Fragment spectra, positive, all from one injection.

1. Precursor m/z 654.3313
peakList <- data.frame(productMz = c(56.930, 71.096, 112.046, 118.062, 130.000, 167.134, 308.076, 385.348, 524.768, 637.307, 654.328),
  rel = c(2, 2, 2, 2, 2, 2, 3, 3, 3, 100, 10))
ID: Best ion formula, uncertain: C33H54NO8P2+. This scan alone may not settle the call. RT 17.5 min.
Ranked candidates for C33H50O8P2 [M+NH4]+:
  CC(C)(C)c1ccc(OP2(=O)OCC3(CO2)COP(=O)(Oc2ccc(C(C)(C)C)cc2C(C)(C)C)OC3)c(C(C)(C)C)c1, p=0.24
  CC(C)(C)c1cccc(C(C)(C)C)c1OP1(=O)OCC2(CO1)COP(=O)(Oc1c(C(C)(C)C)cccc1C(C)(C)C)OC2 (in silico), p=0.03
  not listed, p=0.73

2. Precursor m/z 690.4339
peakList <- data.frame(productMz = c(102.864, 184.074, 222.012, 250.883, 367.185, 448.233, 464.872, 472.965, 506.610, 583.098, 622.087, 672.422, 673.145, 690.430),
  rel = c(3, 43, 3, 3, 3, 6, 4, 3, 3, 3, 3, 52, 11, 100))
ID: Precursor loses H2O to 672.422. Candidate ion formulas, none certain: C35H61N3NaO9+, score 0.60. Top candidate: [M+Na]+ of C35H61N3O9. RT 16.6 min.

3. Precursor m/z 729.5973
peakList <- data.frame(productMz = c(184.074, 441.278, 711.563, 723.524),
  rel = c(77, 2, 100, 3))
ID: Best ion formula, uncertain: C41H82N2O6P+. This scan alone may not settle the call. RT 17.5 min.

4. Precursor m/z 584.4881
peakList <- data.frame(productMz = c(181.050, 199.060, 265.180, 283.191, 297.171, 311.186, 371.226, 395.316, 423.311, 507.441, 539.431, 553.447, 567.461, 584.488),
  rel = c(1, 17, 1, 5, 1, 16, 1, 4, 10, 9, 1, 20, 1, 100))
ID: Candidate ion formulas, none certain: C32H67NNaO6+, score 0.09. RT 17.0 min.

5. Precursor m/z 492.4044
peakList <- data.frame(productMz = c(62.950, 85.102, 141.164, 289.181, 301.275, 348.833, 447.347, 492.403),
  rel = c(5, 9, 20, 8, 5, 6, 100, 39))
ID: Fragments with one fitting formula: 141.164 C10H21+, 85.102 C6H13+. RT 16.3 min.

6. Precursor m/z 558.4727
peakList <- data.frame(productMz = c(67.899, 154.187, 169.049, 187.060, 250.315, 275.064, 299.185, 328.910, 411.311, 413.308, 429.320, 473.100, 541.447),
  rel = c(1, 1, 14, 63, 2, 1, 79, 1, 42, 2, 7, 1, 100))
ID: Best ion formula, uncertain: C32H64NO6+. This scan alone may not settle the call. RT 16.8 min.

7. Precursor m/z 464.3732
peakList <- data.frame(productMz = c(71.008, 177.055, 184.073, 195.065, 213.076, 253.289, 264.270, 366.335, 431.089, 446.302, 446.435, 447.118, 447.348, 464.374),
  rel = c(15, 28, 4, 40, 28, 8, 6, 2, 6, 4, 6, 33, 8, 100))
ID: Best ion formula, uncertain: C28H50NO4+. This scan alone may not settle the call. RT 16.6 min.

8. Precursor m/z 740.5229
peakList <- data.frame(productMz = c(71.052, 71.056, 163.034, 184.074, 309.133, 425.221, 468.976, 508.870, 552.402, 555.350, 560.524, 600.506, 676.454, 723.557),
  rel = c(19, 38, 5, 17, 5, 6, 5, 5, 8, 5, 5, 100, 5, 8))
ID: Ion C41H75NO8P+, likely [M+H]+ of C41H74NO8P; structure open. Likely class: Glycerophospholipids. This scan alone may not settle the call. RT 16.6 min.

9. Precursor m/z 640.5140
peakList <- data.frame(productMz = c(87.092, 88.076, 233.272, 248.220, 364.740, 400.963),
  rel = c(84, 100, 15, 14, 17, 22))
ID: Fragments with one fitting formula: 88.076 C4H10NO+, 87.092 C4H11N2+. RT 17.1 min.

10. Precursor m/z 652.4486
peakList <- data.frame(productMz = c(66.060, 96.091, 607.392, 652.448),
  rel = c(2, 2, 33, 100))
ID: Best ion formula, uncertain: C38H64NNaO4P+. RT 17.6 min.

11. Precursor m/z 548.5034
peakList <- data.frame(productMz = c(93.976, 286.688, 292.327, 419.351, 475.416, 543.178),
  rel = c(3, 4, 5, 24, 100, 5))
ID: Tentatively Irganox 1076, CCCCCCCCCCCCCCCCCCOC(=O)CCc1cc(C(C)(C)C)c(O)c(C(C)(C)C)c1 or a related isomer (C35H62O3, [M+NH4]+). This scan alone may not settle the call. RT 16.8 min.
Ranked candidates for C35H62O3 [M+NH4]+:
  Irganox 1076, CCCCCCCCCCCCCCCCCCOC(=O)CCc1cc(C(C)(C)C)c(O)c(C(C)(C)C)c1, p=0.46
  octadecyl 3-(2,3-ditert-butyl-4-hydroxyphenyl)propanoate, CCCCCCCCCCCCCCCCCCOC(=O)CCc1ccc(O)c(C(C)(C)C)c1C(C)(C)C, p=0.03
  not listed, p=0.51

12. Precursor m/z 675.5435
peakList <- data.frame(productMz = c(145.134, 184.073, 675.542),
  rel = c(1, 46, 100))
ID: Best ion formula, uncertain: C37H76N2O6P+. This scan alone may not settle the call. RT 16.6 min.

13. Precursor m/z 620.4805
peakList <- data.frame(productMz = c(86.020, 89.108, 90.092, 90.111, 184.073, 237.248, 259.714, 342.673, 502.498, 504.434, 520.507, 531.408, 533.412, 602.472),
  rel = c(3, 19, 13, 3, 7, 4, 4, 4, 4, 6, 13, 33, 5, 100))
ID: Fragments with one fitting formula: 90.092 C4H12NO+, 89.108 C4H13N2+. RT 16.6 min.

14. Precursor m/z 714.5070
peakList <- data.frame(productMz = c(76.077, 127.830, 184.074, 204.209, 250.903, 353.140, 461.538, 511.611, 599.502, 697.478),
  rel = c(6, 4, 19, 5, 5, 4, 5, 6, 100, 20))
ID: Precursor loses NH3 to 697.478. Ion C37H74NNaO8P+, likely [M+Na]+ of C37H74NO8P; structure open. This ion alone may not settle the call. RT 16.6 min.

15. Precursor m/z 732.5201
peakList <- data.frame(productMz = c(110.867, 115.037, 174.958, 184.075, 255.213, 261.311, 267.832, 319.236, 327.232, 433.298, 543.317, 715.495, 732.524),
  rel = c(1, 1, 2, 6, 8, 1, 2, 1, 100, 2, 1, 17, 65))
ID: Ion C46H70NO6+, likely [M+NH4]+ of C46H66O6; structure open. This scan alone may not settle the call. RT 16.7 min.
Ranked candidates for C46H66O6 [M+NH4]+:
  CC(C)c1ccc2c(c1)CCC1C(C)(C(=O)OCCOCCOCCOC(=O)C3(C)CCCC4(C)c5ccc(C(C)C)cc5CCC34)CCCC21C, p=0.40
  not listed, p=0.60

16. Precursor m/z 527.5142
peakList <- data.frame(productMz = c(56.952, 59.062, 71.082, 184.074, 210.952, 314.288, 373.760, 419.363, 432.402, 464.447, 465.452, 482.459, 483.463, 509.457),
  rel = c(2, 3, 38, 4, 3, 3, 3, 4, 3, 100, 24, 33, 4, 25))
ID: A weak lead: Cer 32:1;O2, C32H63NO3, [M+NH4]+. This scan alone may not settle the call. RT 16.5 min.

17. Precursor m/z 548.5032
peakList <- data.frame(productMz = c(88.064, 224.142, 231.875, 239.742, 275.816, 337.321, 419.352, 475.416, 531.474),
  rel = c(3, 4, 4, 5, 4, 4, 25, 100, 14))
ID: Precursor loses NH3 to 531.474. [M+NH4]+ of C35H62O3; probably Irganox 1076, CCCCCCCCCCCCCCCCCCOC(=O)CCc1cc(C(C)(C)C)c(O)c(C(C)(C)C)c1 or a near isomer. RT 17.5 min.
Ranked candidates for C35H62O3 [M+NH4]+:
  Irganox 1076, CCCCCCCCCCCCCCCCCCOC(=O)CCc1cc(C(C)(C)C)c(O)c(C(C)(C)C)c1, p=0.71
  octadecyl 3-(2,3-ditert-butyl-4-hydroxyphenyl)propanoate, CCCCCCCCCCCCCCCCCCOC(=O)CCc1ccc(O)c(C(C)(C)C)c1C(C)(C)C, p=0.03
  not listed, p=0.26

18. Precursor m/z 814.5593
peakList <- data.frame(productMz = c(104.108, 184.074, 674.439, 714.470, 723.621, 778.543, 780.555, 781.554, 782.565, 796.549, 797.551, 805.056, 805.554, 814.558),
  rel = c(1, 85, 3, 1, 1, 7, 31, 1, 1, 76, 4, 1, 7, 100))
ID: Best ion formula, uncertain: C44H81NO10P+. Likely class: Glycerophospholipids. RT 17.3 min.

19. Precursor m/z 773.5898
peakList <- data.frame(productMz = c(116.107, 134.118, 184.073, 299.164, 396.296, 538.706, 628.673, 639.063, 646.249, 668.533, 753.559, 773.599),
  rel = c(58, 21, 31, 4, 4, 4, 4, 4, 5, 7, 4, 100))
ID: Fragments with one fitting formula: 134.118 C6H16NO2+, 116.107 C6H14NO+. RT 16.4 min.

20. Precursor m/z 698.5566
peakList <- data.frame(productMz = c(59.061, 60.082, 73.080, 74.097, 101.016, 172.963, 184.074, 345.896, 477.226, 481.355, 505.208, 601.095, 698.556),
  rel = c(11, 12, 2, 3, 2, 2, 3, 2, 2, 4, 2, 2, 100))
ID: Best ion formula, uncertain: C40H76NO8+. This scan alone may not settle the call. RT 16.5 min.

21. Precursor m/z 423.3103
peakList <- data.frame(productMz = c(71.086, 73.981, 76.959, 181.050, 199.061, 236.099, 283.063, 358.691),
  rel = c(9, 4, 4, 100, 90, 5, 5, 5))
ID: Candidate ion formulas, none certain: C23H44NaO5+, score 0.09. RT 17.1 min.

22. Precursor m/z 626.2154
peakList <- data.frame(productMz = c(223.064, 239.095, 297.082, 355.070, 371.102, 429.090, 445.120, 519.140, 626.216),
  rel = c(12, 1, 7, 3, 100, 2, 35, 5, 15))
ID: Reads as siloxane background ion. This scan alone may not settle the call. RT 16.5 min.

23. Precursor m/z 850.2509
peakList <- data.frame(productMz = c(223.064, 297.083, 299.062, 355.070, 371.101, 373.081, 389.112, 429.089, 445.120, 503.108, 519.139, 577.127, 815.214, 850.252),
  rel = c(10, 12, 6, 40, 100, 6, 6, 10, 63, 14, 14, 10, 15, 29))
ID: Reads as siloxane background ion. RT 16.4 min.

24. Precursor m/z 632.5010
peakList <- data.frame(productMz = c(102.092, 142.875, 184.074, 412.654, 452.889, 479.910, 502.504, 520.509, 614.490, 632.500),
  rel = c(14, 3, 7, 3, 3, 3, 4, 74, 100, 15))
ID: Precursor loses H2O to 614.490. Best ion formula, uncertain: C35H71NO6P+. This scan alone may not settle the call. RT 16.6 min.
Ranked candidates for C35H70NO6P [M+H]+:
  CCCCCCCCCCCCCC=CC(O)C(COP(=O)(O)OC)NC(=O)CCCCCCCCCCCCCCC, p=0.28
  CCCCCCCCCCCCCC=CC(OC)C(COP(=O)(O)O)NC(=O)CCCCCCCCCCCCCCC, p=0.04
  not listed, p=0.68

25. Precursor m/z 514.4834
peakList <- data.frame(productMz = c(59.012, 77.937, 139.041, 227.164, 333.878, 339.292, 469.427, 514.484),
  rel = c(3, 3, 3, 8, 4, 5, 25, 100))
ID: Fragments with one fitting formula: 59.012 C2H3O2+. Candidate ion formulas, none certain: C31H64NO4+, score 0.32. RT 17.5 min.

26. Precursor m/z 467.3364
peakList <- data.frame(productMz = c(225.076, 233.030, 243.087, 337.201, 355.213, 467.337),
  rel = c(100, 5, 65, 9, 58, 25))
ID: Best ion formula, uncertain: C25H48NaO6+. RT 16.4 min.

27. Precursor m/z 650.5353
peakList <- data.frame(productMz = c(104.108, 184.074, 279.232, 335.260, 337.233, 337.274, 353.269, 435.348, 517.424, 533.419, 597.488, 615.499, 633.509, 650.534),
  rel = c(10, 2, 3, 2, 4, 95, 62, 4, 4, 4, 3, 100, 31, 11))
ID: Peaks explained: 615.499 C39H67O5+, 353.269 C21H37O4+, 337.274 C21H37O3+. Best ion formula, uncertain: C39H72NO6+. RT 16.6 min.

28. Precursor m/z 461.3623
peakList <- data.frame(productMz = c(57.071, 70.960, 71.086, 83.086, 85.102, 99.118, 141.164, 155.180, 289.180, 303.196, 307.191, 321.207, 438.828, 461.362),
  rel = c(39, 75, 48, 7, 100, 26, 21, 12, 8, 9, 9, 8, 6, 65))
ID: Best ion formula, uncertain: C29H49O4+. This scan alone may not settle the call. RT 16.3 min.
Ranked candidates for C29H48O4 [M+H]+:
  CC(C)CCCCCCCCOC(=O)c1ccccc1C(=O)OCCCCCCCC(C)C, p=0.12
  1-O-decyl 2-O-undecyl benzene-1,2-dicarboxylate, CCCCCCCCCCCOC(=O)c1ccccc1C(=O)OCCCCCCCCCC, p=0.06
  CC(C)CCCCCCCCCCOC(=O)c1ccccc1C(=O)OCCCCCC(C)C, p=0.03
  1-O-decyl 2-O-(9-methyldecyl) benzene-1,2-dicarboxylate, CCCCCCCCCCOC(=O)c1ccccc1C(=O)OCCCCCCCCC(C)C, p=0.03
  not listed, p=0.76

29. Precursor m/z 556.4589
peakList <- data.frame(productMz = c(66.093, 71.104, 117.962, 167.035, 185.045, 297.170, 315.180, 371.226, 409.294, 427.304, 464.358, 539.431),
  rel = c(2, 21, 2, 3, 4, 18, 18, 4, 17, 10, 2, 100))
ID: Precursor loses NH3 to 539.431. Ion C32H62NO6+, likely [M+NH4]+ of C32H58O6; structure open. Likely class: Fatty Acyls. This scan alone may not settle the call. RT 16.8 min.

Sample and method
MS platform: Q Exactive
Material: lipid standard mix
Run type: standard
Study: MetaboLights MTBLS378 - GNPS FDR-controlled metabolite annotation for high-resolution imaging mass spectrometry imaging MS (LC-MS assay)
Repository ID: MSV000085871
